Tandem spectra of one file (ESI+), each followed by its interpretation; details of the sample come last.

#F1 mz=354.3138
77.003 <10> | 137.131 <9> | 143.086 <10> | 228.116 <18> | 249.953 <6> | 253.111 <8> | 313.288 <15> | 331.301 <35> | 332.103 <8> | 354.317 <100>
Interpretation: Ion formula probably C23H41NNa+. This ion alone may not settle the call. Retention 7.0 min.

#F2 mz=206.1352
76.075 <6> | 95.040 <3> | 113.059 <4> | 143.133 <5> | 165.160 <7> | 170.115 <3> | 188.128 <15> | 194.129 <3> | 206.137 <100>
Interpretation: Losses from the precursor: 2 H2O to 170.115. No formula scored well. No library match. Retention 7.0 min.

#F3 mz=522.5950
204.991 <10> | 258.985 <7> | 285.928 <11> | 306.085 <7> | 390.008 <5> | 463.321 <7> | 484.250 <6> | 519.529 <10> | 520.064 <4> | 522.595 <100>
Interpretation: Ion formula probably C36H76N+. A better scan would help confirm this. Retention 7.0 min.

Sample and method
Instrument: maXis
Study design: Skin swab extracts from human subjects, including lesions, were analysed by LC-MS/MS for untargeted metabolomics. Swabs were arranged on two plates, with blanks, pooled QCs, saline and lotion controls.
Run type: blank
Project: skin swabs
